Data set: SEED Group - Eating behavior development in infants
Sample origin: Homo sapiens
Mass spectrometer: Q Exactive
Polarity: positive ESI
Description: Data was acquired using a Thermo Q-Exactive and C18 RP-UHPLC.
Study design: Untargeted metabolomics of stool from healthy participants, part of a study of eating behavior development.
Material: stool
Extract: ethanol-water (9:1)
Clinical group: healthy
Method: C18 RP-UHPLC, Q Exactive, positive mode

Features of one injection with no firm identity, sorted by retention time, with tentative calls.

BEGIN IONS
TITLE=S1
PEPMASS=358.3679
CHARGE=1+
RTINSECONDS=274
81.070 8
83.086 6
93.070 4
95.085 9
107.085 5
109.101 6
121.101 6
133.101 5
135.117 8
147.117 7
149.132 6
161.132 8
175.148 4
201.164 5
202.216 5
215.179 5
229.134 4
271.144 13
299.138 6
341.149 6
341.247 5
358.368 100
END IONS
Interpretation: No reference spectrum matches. Formula: undetermined. By mass alone: 149.132 C11H17+, 147.117 C11H15+, 135.117 C10H15+, 133.101 C10H13+, 121.101 C9H13+, 109.101 C8H13+, 107.085 C8H11+, 95.085 C7H11+, 93.070 C7H9+, 83.086 C6H11+, 81.070 C6H9+.

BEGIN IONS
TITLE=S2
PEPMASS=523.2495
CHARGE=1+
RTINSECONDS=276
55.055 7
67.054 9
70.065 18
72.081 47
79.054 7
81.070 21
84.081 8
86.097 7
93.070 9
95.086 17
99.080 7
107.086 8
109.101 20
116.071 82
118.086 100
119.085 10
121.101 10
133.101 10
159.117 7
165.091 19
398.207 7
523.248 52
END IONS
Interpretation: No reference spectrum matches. Ranked ion formulas (unconfirmed): C22H39N2O12+ 0.60. If C22H39N2O12+: assigned ions: 165.091 C10H13O2+, 159.117 C12H15+, 133.101 C10H13+, 121.101 C9H13+, 119.085 C9H11+, 118.086 C5H12NO2+, 116.071 C5H10NO2+, 109.101 C8H13+, 107.086 C8H11+, 99.080 C6H11O+, 95.086 C7H11+, 93.070 C7H9+, 86.097 C5H12N+, 84.081 C5H10N+, 81.070 C6H9+, 79.054 C6H7+, 72.081 C4H10N+, 70.065 C4H8N+, 67.054 C5H7+, 55.055 C4H7+.

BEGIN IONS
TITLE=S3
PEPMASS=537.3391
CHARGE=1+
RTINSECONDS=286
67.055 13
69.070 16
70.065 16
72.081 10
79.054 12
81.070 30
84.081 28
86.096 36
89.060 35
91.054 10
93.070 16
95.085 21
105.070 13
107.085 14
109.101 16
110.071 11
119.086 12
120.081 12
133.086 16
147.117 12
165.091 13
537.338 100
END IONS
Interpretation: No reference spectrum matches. Formula: undetermined. By mass alone: 147.117 C11H15+, 120.081 C8H10N+, 119.086 C9H11+, 109.101 C8H13+, 107.085 C8H11+, 105.070 C8H9+, 95.085 C7H11+, 93.070 C7H9+, 91.054 C7H7+, 89.060 C4H9O2+, 86.096 C5H12N+, 84.081 C5H10N+, 81.070 C6H9+, 79.054 C6H7+, 72.081 C4H10N+, 70.065 C4H8N+, 69.070 C5H9+, 67.055 C5H7+.

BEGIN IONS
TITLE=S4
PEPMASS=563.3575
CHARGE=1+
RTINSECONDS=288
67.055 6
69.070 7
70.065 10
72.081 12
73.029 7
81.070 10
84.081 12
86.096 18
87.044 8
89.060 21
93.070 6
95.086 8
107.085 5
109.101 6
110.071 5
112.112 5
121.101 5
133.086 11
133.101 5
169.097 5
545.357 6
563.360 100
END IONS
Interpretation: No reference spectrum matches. Formula: undetermined. By mass alone: 133.101 C10H13+, 133.086 C6H13O3+, 121.101 C9H13+, 112.112 C7H14N+, 109.101 C8H13+, 107.085 C8H11+, 95.086 C7H11+, 93.070 C7H9+, 89.060 C4H9O2+, 87.044 C4H7O2+, 86.096 C5H12N+, 84.081 C5H10N+, 81.070 C6H9+, 73.029 C3H5O2+, 72.081 C4H10N+, 70.065 C4H8N+, 69.070 C5H9+, 67.055 C5H7+.

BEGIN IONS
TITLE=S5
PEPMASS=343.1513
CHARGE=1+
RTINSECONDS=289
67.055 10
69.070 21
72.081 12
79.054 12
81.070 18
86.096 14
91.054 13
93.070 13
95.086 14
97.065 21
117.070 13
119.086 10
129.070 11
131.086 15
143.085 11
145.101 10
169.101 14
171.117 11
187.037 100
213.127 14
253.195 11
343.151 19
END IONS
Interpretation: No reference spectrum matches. Formula: undetermined. By mass alone: 171.117 C13H15+, 169.101 C13H13+, 145.101 C11H13+, 143.085 C11H11+, 131.086 C10H11+, 129.070 C10H9+, 119.086 C9H11+, 117.070 C9H9+, 97.065 C6H9O+, 95.086 C7H11+, 93.070 C7H9+, 91.054 C7H7+, 86.096 C5H12N+, 81.070 C6H9+, 79.054 C6H7+, 72.081 C4H10N+, 69.070 C5H9+, 67.055 C5H7+.

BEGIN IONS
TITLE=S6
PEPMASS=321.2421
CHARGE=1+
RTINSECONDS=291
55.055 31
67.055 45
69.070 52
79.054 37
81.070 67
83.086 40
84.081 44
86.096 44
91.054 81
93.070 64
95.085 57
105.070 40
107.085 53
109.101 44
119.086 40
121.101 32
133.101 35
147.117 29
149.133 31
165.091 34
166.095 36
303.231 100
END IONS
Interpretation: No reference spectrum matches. Formula: undetermined. Precursor loses H2O to 303.231. By mass alone: 149.133 C11H17+, 147.117 C11H15+, 133.101 C10H13+, 121.101 C9H13+, 119.086 C9H11+, 109.101 C8H13+, 107.085 C8H11+, 105.070 C8H9+, 95.085 C7H11+, 93.070 C7H9+, 91.054 C7H7+, 86.096 C5H12N+, 84.081 C5H10N+, 83.086 C6H11+, 81.070 C6H9+, 79.054 C6H7+, 69.070 C5H9+, 67.055 C5H7+, 55.055 C4H7+.

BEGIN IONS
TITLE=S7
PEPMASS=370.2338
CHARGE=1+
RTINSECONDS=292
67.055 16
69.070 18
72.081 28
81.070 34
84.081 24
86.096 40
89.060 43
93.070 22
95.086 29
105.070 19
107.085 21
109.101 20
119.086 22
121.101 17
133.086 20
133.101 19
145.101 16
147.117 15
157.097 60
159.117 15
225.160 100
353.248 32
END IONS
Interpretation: Tentative composition C18H32N3O5+. A better scan would help confirm this. (p = 0.78).
Peak formulas, by exact mass: 67.055: C5H7+; 69.070: C5H9+; 72.081: C4H10N+; 81.070: C6H9+; 84.081: C5H10N+; 86.096: C5H12N+; 93.070: C7H9+; 95.086: C7H11+; 105.070: C8H9+; 107.085: C8H11+; 109.101: C8H13+; 119.086: C9H11+; 121.101: C9H13+; 133.101: C10H13+; 145.101: C11H13+; 147.117: C11H15+; 157.097: C7H13N2O2+; 159.117: C12H15+; 225.160: C12H21N2O2+

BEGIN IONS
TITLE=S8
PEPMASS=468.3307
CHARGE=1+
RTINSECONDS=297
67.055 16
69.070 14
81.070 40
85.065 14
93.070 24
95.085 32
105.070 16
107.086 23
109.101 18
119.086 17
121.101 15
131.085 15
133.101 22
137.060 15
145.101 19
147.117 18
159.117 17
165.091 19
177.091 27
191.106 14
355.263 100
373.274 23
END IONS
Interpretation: Likely formula C26H42O6 ([M+NH4]+, ion C26H46NO6+). (p = 0.76).
Peak formulas, by exact mass: 67.055: C5H7+; 69.070: C5H9+; 81.070: C6H9+; 85.065: C5H9O+; 93.070: C7H9+; 95.085: C7H11+; 105.070: C8H9+; 107.086: C8H11+; 109.101: C8H13+; 119.086: C9H11+; 121.101: C9H13+; 131.085: C10H11+; 133.101: C10H13+; 137.060: C8H9O2+; 145.101: C11H13+; 147.117: C11H15+; 159.117: C12H15+; 165.091: C10H13O2+; 177.091: C11H13O2+; 191.106: C12H15O2+; 355.263: C24H35O2+; 373.274: C24H37O3+
